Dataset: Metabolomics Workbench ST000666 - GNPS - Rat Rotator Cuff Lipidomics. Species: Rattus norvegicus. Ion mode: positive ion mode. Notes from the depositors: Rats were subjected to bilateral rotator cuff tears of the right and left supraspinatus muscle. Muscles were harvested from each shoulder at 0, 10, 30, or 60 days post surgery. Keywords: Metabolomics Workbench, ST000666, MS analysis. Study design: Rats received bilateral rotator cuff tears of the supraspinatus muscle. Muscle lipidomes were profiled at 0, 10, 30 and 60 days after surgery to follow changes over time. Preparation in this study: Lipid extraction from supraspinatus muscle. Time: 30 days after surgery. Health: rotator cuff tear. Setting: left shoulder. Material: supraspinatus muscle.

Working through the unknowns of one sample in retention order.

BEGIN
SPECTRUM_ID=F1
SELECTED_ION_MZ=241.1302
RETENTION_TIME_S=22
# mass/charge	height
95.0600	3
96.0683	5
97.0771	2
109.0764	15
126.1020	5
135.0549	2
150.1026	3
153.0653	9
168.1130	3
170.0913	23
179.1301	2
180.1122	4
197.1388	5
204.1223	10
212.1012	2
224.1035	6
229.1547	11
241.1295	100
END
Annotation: [M+H]+ of C10H16N4O3, probably Anserine, Cn1cncc1CC(NC(=O)CCN)C(=O)O. (p = 0.85).
Chance of each structure for C10H16N4O3 [M+H]+: Anserine, Cn1cncc1CC(NC(=O)CCN)C(=O)O (85%); none of these (15%)
Assigned peaks: m/z 241.1295 C10H17N4O3+ (precursor); m/z 224.1035 C10H14N3O3+ (NH3 lost); m/z 197.1388 C9H17N4O+ (CO2 lost); m/z 180.1122 C9H14N3O+ (CH3NO2 lost); m/z 179.1301 C9H15N4+ (CH2O3 lost); m/z 168.1130 C8H14N3O+ (C2H3NO2 lost); m/z 153.0653 C7H9N2O2+ (piece *C(Cc1cncn1C)C(=O)O); m/z 150.1026 C8H12N3+ (C2H5NO3 lost); m/z 135.0549 C7H7N2O+; m/z 126.1020 C6H12N3+; m/z 109.0764 C6H9N2+; m/z 95.0600 C5H7N2+ (piece *Cc1cncn1C)

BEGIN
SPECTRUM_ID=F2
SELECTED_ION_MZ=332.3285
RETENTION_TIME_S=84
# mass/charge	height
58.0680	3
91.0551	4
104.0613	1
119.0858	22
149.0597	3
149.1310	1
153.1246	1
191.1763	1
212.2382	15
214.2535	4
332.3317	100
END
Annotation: [M]+ of C23H42N; probably dodecyl-[(4-ethylphenyl)methyl]-dimethylazanium, CCCCCCCCCCCC[N+](C)(C)Cc1ccc(CC)cc1 or a near isomer. (p = 0.71).
Chance of each structure for C23H42N [M]+: dodecyl-[(4-ethylphenyl)methyl]-dimethylazanium, CCCCCCCCCCCC[N+](C)(C)Cc1ccc(CC)cc1 (71%); none of these (29%)
Assigned peaks: m/z 332.3317 C23H42N+ (precursor); m/z 214.2535 C14H32N+; m/z 212.2382 C14H30N+; m/z 119.0858 C9H11+; m/z 91.0551 C7H7+

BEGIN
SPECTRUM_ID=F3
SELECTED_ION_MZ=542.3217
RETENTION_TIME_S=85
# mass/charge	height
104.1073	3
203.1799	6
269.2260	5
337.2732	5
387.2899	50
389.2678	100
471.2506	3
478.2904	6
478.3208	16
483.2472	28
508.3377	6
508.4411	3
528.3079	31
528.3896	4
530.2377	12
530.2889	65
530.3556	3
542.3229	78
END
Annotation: Ion C26H50NNaO7P+, likely [M+Na]+ of C26H50NO7P; structure open. Likely class: Glycerophospholipids. A better scan would help confirm this. (p = 0.91).
Assigned peaks: m/z 542.3229 C26H50NNaO7P+ (precursor); m/z 528.3079 C25H48NNaO7P+ (CH2 lost); m/z 483.2472 C23H41NaO7P+ (C3H9N lost); m/z 387.2899 C25H39O3+; m/z 269.2260 C20H29+; m/z 203.1799 C15H23+

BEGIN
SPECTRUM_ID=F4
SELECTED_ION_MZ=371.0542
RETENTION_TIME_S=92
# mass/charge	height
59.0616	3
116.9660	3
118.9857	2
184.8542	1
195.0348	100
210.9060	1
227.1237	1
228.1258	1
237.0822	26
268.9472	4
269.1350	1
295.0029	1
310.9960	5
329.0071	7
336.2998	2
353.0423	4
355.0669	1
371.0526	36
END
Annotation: Ranked ion formulas (unconfirmed): C14H15N2O8S+ (score 0.72, explains 64%). The first would be C14H14N2O8S as [M+H]+. Assuming C14H15N2O8S+: fragment formulas: 329.0071 C11H9N2O8S+, 310.9960 C11H7N2O7S+. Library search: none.

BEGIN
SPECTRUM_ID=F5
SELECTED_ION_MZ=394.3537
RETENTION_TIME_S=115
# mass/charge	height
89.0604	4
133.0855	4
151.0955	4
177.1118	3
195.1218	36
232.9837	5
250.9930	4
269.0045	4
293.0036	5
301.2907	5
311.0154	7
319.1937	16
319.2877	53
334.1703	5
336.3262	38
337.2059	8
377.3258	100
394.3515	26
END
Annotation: Best ion formula, uncertain: C21H48NO5+. (p = 0.56).
Chance of each structure for C21H44O5 [M+NH4]+: 2-[2-[2-(2-tridecoxyethoxy)ethoxy]ethoxy]ethanol, CCCCCCCCCCCCCOCCOCCOCCOCCO (40%); 2-[2-[2-[2-(11-methyldodecoxy)ethoxy]ethoxy]ethoxy]ethanol, CC(C)CCCCCCCCCCOCCOCCOCCOCCO (4%); none of these (56%)
Assigned peaks: m/z 394.3515 C21H48NO5+ (precursor); m/z 377.3258 C21H45O5+ (NH3 lost); m/z 195.1218 C8H19O5+

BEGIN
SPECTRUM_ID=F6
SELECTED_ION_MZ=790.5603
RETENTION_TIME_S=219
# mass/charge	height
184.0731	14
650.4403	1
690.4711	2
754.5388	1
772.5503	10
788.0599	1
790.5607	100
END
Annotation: Best ion formula, uncertain: C42H81NO10P+. (p = 0.90).
Assigned peaks: m/z 790.5607 C42H81NO10P+ (precursor); m/z 772.5503 C42H79NO9P+ (H2O lost); m/z 754.5388 C42H77NO8P+ (2 H2O lost); m/z 690.4711 C36H69NO9P+; m/z 650.4403 C33H65NO9P+; m/z 184.0731 C5H15NO4P+

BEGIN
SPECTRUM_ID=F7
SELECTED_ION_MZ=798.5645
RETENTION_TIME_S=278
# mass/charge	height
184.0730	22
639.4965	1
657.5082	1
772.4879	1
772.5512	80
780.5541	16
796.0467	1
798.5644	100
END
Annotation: Ion C44H81NO9P+, likely [M+H]+ of C44H80NO9P; structure open. (p = 0.73).
Assigned peaks: m/z 798.5644 C44H81NO9P+ (precursor); m/z 780.5541 C44H79NO8P+ (H2O lost); m/z 772.5512 C42H79NO9P+ (C2H2 lost); m/z 184.0730 C5H15NO4P+

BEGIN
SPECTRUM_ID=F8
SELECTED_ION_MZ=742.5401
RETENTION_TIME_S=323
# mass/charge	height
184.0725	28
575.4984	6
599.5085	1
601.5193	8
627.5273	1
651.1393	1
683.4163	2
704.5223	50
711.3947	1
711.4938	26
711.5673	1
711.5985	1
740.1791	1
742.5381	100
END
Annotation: Best ion formula, uncertain: C41H77NO8P+. (p = 0.55).
Assigned peaks: m/z 742.5381 C41H77NO8P+ (precursor); m/z 711.4938 C40H72O8P+ (CH5N lost); m/z 704.5223 C38H75NO8P+ (C3H2 lost); m/z 601.5193 C39H69O4+; m/z 184.0725 C5H15NO4P+

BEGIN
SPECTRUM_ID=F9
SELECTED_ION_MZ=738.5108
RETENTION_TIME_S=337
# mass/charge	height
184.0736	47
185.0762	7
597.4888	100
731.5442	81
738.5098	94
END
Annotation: Best ion formula, uncertain: C41H73NO8P+. Likely class: Glycerophospholipids. (p = 0.53).
Assigned peaks: m/z 738.5098 C41H73NO8P+ (precursor); m/z 597.4888 C39H65O4+; m/z 184.0736 C5H15NO4P+

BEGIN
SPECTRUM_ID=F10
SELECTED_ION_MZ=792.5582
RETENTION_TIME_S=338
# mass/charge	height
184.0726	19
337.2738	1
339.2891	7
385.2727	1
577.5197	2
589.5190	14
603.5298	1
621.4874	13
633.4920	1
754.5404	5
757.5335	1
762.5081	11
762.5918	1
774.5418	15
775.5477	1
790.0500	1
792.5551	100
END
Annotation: Best ion formula, uncertain: C45H79NO8P+. A better scan would help confirm this. (p = 0.72).
Assigned peaks: m/z 792.5551 C45H79NO8P+ (precursor); m/z 774.5418 C45H77NO7P+ (H2O lost); m/z 762.5081 C43H73NO8P+ (C2H6 lost); m/z 754.5404 C42H77NO8P+ (C3H2 lost); m/z 589.5190 C38H69O4+; m/z 577.5197 C37H69O4+; m/z 339.2891 C21H39O3+; m/z 184.0726 C5H15NO4P+

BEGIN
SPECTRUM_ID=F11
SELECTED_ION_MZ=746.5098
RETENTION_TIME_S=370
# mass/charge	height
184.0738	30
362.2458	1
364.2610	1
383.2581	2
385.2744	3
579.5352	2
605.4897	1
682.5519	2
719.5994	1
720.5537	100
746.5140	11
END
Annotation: Best ion formula, uncertain: C43H73NO7P+. Some main peaks are unassigned, so the spectrum may be mixed.

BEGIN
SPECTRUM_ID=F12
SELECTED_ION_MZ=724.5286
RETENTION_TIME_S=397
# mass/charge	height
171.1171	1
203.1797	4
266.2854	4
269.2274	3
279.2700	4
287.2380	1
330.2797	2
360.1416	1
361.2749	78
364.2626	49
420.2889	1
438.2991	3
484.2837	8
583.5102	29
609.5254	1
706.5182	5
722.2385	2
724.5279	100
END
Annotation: Tentatively the lipid PE O-36:5 (C41H74NO7P, [M+H]+). (p = 0.59).
Assigned peaks: m/z 724.5279 C41H75NO7P+ (precursor); m/z 706.5182 C41H73NO6P+ (H2O lost); m/z 583.5102 C39H67O3+; m/z 484.2837 C25H43NO6P+; m/z 361.2749 C23H37O3+; m/z 279.2700 C19H35O+; m/z 269.2274 C20H29+; m/z 266.2854 C18H36N+; m/z 203.1797 C15H23+

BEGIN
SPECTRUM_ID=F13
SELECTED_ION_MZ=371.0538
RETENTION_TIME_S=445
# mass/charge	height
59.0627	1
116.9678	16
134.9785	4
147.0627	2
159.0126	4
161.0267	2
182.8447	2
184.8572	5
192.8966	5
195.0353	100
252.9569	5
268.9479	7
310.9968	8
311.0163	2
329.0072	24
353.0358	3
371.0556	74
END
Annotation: Reads as metal adduct ion. (p = 0.78)

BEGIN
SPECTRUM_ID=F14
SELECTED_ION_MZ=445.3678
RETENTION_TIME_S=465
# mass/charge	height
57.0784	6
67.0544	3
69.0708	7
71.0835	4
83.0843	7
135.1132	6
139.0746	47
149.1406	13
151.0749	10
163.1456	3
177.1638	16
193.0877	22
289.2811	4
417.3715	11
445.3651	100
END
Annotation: Neutral losses: CO to 417.3715. By mass alone: 149.1406 C5H17N4O+, 69.0708 C5H9+, 67.0544 C5H7+. Formula: undetermined. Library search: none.

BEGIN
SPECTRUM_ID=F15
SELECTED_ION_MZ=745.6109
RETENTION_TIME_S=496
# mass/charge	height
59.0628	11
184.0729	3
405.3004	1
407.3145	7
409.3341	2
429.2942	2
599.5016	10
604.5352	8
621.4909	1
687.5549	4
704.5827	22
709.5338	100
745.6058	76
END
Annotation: Best ion formula, uncertain: C45H81N2O6+. This ion alone may not settle the call. Some main peaks are unassigned, so the spectrum may be mixed.

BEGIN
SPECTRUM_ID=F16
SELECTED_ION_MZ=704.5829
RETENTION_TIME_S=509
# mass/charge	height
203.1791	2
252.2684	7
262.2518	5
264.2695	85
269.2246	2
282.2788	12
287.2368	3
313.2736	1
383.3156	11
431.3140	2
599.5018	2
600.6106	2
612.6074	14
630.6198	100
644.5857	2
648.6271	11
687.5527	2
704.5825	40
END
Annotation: Best ion formula, uncertain: C43H78NO6+. A better scan would help confirm this. (p = 0.64).
Assigned peaks: m/z 704.5825 C43H78NO6+ (precursor); m/z 383.3156 C23H43O4+; m/z 282.2788 C18H36NO+; m/z 264.2695 C18H34N+; m/z 262.2518 C18H32N+; m/z 252.2684 C17H34N+

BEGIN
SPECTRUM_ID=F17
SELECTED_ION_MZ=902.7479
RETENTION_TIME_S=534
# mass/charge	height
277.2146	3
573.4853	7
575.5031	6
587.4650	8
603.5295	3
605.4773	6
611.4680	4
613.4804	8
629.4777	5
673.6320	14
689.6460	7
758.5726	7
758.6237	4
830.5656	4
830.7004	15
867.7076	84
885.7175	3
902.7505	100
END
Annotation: Best ion formula, uncertain: C55H100NO8+.
Assigned peaks: m/z 902.7505 C55H100NO8+ (precursor); m/z 867.7076 C55H95O7+ (H2O + NH3 lost); m/z 830.7004 C55H92NO4+ (H8O4 lost); m/z 689.6460 C45H85O4+; m/z 673.6320 C41H85O6+; m/z 629.4777 C39H65O6+; m/z 613.4804 C39H65O5+; m/z 605.4773 C37H65O6+; m/z 587.4650 C37H63O5+; m/z 575.5031 C37H67O4+; m/z 573.4853 C37H65O4+

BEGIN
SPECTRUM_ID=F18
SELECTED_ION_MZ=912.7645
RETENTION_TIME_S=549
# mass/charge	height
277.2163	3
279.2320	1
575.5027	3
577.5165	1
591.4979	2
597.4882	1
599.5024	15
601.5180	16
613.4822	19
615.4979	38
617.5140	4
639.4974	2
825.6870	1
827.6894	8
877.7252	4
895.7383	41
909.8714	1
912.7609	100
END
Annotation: Best ion formula, uncertain: C57H102NO7+.
Assigned peaks: m/z 912.7609 C57H102NO7+ (precursor); m/z 895.7383 C57H99O7+ (NH3 lost); m/z 877.7252 C57H97O6+ (H2O + NH3 lost); m/z 827.6894 C56H91O4+ (CH11NO3 lost); m/z 639.4974 C41H67O5+; m/z 617.5140 C39H69O5+; m/z 615.4979 C39H67O5+; m/z 613.4822 C39H65O5+; m/z 601.5180 C39H69O4+; m/z 599.5024 C39H67O4+; m/z 591.4979 C37H67O5+; m/z 575.5027 C37H67O4+; m/z 277.2163 C18H29O2+

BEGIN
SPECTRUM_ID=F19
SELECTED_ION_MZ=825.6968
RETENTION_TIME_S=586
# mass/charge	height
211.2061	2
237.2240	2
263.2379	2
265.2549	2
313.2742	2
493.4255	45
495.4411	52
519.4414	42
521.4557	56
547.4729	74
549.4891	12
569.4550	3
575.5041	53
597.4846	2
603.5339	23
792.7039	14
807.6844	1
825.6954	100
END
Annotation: Best ion formula, uncertain: C53H93O6+.
Assigned peaks: m/z 825.6954 C53H93O6+ (precursor); m/z 603.5339 C39H71O4+; m/z 575.5041 C37H67O4+; m/z 549.4891 C35H65O4+; m/z 547.4729 C35H63O4+; m/z 521.4557 C33H61O4+; m/z 519.4414 C33H59O4+; m/z 495.4411 C31H59O4+; m/z 493.4255 C31H57O4+

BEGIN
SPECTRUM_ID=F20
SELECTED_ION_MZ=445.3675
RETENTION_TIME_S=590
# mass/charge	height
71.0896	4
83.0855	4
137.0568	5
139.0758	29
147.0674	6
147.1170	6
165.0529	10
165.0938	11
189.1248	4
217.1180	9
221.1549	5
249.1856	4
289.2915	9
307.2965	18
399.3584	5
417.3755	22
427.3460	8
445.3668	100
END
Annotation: The ion is C29H49O3+. A better scan would help confirm this.

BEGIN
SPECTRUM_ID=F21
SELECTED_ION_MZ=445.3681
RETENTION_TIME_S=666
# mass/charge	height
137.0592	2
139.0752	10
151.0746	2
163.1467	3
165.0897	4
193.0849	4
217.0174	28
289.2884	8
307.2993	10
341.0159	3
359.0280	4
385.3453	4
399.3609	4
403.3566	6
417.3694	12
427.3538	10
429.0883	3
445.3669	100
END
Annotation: Best ion formula, uncertain: C29H49O3+.

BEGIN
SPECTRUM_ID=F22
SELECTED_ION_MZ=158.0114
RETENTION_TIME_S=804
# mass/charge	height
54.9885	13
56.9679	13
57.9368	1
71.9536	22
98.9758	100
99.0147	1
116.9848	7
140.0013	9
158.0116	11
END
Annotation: Reads as inorganic or metal-containing ion. (p = 0.80)

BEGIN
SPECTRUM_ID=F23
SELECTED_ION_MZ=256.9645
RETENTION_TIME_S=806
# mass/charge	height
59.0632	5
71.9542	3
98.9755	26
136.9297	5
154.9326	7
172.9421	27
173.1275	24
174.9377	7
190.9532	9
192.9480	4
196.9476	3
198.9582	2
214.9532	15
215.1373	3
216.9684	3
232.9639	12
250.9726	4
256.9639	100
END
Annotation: Reads as inorganic or metal-containing ion. (p = 0.80)
